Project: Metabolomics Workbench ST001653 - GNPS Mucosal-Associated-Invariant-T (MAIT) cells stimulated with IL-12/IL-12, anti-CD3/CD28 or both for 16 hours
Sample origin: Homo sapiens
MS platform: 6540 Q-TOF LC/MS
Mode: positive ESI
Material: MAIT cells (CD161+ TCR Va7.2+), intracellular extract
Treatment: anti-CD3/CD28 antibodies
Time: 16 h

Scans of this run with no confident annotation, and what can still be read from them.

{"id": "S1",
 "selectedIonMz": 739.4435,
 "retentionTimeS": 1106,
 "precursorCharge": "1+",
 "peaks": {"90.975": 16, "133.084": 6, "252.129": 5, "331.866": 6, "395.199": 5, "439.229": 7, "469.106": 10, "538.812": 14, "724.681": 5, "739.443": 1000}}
Best ion formula, uncertain: C34H68NaO15+. Another ion of the same compound would help confirm this.

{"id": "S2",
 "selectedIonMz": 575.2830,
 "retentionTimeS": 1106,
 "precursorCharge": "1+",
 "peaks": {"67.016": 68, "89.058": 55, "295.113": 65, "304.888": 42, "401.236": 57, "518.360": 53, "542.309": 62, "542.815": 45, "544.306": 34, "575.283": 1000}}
Best ion formula, uncertain: C29H44NaO10+.

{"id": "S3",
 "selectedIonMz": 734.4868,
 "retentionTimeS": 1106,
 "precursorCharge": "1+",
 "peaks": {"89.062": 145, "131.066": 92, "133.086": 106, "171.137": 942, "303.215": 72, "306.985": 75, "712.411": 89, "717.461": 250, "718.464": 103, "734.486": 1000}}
Mass differences fit NH3 to 717.461. By mass alone: 133.086 C6H13O3+.

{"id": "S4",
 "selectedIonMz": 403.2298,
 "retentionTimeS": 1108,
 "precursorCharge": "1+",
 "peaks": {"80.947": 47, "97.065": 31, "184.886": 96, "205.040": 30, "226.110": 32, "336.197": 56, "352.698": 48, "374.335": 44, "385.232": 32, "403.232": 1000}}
Composition C24H35O3S+; not identified further.

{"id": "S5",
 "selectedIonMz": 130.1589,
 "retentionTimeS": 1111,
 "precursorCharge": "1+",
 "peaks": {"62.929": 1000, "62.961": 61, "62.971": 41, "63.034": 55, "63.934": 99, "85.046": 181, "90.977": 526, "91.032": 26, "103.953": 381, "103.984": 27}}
Best ion formula, uncertain: C8H20N+. Some main peaks are unassigned, so the spectrum may be mixed.

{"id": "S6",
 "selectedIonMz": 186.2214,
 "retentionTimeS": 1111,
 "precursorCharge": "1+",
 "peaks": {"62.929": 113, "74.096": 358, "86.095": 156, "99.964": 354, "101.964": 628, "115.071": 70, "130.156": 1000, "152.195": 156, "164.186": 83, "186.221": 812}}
Composition C12H28N+; not identified further. This scan alone may not settle the call. Some main peaks are unassigned, so the spectrum may be mixed.

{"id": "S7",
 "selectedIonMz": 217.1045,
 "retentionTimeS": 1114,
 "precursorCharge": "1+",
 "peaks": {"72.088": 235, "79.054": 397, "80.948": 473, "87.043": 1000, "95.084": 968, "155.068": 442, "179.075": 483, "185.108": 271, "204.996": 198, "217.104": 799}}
By mass alone: 87.043 C4H7O2+, 79.054 C6H7+.

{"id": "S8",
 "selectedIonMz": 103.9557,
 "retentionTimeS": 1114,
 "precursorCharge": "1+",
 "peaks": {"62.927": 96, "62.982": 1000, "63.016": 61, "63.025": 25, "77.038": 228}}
Likely inorganic or metal-containing ion.

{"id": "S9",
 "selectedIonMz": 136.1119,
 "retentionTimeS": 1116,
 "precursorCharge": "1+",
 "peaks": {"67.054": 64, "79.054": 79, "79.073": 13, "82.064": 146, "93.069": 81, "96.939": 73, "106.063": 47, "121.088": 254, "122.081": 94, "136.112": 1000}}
Composition C9H14N+; not identified further. This scan alone may not settle the call.
Fragment ions: 136.112 C9H14N+ precursor; 121.088 C8H11N+•; 93.069 C7H9+ (loss of C2H5N); 79.054 C6H7+ (loss of C3H7N); 67.054 C5H7+ (loss of C4H7N)

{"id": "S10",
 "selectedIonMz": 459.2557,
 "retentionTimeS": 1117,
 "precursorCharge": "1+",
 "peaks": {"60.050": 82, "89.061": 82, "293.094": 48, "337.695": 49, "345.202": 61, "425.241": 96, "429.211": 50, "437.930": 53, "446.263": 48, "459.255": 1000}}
No annotation.

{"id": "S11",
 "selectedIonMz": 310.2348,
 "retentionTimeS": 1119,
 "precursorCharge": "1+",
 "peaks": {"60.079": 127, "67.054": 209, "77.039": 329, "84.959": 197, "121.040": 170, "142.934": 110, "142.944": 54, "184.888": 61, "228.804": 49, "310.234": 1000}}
Composition C16H33NNaO3+; not identified further. Another ion of the same compound would help confirm this.

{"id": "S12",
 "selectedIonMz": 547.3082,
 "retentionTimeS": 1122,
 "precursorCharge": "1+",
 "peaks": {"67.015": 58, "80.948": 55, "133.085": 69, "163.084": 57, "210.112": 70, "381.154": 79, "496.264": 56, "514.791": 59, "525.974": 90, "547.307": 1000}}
No annotation.

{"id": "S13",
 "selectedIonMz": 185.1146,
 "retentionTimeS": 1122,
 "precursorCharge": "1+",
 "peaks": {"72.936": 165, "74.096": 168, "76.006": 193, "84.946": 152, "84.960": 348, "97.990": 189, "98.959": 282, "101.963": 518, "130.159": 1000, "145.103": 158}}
By mass alone: 74.096 C4H12N+.

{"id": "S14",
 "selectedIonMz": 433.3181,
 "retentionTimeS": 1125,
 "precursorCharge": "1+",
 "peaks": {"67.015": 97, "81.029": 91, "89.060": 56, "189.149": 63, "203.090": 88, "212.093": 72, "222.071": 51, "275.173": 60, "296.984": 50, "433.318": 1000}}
Best ion formula, uncertain: C24H46KN2O2+. Another ion of the same compound would help confirm this.

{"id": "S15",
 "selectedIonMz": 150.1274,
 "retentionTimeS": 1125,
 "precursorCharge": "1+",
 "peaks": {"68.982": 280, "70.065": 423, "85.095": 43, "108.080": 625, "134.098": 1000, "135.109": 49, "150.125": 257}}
Composition C10H16N+; not identified further.

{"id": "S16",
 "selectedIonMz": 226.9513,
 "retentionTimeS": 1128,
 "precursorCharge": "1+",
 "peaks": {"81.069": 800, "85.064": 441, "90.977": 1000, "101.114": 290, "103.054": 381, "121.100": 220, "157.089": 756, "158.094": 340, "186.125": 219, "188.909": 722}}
Unassigned.

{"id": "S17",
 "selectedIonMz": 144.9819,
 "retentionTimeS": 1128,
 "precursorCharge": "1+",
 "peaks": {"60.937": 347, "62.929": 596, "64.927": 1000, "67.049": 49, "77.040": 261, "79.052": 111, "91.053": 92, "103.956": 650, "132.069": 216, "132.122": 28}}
Likely inorganic or metal-containing ion.

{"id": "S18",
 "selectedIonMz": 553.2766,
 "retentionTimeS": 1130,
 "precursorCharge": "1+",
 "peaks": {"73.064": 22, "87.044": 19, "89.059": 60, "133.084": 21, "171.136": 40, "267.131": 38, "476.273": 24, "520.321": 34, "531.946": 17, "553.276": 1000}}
Best ion formula, uncertain: C30H42NaO8+.

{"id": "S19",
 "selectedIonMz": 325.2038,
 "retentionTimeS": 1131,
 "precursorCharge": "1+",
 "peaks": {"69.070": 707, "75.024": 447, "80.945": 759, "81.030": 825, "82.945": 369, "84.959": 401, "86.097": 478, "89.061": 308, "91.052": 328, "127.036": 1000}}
By mass alone: 86.097 C5H12N+, 69.070 C5H9+.

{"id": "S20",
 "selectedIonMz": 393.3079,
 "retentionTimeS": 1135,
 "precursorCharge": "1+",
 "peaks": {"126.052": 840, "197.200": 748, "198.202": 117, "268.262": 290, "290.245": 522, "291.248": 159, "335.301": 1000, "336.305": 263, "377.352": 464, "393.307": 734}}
[M+Na]+ of C21H42N2O3; a weak lead is Myristamidopropyl betaine, CCCCCCCCCCCCCC(=O)NCCC[N+](C)(C)CC(=O)[O-] or something close to it. Class: Carboxylic acids and derivatives. This scan alone may not settle the call.
Fragment ions: 393.307 C21H42N2NaO3+ precursor; 335.301 C19H40N2NaO+ (loss of C2H2O2); 290.245 C17H33NNaO+; 268.262 C17H34NO+; 197.200 C12H25N2+; 126.052 C4H9NNaO2+
Structure candidates for C21H42N2O3 [M+Na]+, most likely first: Myristamidopropyl betaine, CCCCCCCCCCCCCC(=O)NCCC[N+](C)(C)CC(=O)[O-], p=0.67; other, p=0.33

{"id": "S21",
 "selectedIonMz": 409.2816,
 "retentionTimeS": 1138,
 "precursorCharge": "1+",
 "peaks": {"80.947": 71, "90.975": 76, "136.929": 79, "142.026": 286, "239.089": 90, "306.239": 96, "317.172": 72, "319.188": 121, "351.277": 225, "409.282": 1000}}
No annotation.

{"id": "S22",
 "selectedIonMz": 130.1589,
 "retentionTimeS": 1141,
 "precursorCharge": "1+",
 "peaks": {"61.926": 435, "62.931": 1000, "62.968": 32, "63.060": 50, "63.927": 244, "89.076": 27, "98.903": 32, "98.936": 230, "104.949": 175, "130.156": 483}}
Best ion formula, uncertain: C8H20N+. May be an in-source fragment. Some main peaks are unassigned, so the spectrum may be mixed.

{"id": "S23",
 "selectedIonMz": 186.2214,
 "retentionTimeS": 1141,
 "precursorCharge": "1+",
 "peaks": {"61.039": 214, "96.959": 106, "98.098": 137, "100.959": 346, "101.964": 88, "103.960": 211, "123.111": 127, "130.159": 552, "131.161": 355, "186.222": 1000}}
Composition C12H28N+; not identified further.

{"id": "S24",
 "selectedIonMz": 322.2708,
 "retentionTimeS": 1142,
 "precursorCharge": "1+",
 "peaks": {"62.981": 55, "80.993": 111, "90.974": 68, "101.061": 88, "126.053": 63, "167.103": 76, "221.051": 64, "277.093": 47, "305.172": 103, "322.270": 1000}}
Best ion formula, uncertain: C18H37NNaO2+. Another ion of the same compound would help confirm this.

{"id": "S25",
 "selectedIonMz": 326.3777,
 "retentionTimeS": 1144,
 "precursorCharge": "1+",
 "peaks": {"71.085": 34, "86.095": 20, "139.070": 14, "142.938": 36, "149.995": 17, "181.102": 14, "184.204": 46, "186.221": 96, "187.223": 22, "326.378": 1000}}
Didecyl-dimethylammonium, CCCCCCCCCC[N+](C)(C)CCCCCCCCCC or a close isomer (C22H48N, [M]+).

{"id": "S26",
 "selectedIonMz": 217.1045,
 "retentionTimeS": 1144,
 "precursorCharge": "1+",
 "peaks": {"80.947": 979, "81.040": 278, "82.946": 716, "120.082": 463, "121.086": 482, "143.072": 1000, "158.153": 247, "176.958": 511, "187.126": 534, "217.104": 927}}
By mass alone: 121.086 C5H13O3+.

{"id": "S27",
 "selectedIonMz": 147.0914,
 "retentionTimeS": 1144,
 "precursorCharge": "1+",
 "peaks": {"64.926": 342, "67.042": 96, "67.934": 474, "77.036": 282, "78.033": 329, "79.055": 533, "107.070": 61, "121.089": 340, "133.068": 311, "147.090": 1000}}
Likely formula C9H10N2 ([M+H]+, ion C9H11N2+).

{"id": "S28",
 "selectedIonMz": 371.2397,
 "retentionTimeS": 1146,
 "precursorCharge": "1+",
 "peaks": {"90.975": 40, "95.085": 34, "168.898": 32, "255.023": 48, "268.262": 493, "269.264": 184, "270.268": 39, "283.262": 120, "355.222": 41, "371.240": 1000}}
By mass alone: 95.085 C7H11+.

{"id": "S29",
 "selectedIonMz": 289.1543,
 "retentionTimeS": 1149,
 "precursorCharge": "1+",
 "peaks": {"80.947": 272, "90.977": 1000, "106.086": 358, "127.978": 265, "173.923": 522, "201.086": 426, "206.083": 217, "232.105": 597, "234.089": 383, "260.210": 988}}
Best ion formula, uncertain: C12H27NaO4P+. This scan alone may not settle the call. Some main peaks are unassigned, so the spectrum may be mixed.

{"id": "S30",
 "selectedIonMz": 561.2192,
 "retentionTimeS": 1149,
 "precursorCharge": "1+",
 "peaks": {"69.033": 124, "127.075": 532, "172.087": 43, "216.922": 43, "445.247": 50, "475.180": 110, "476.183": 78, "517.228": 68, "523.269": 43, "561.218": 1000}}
Mass differences fit CO2 to 517.228. By mass alone: 69.033 C4H5O+.
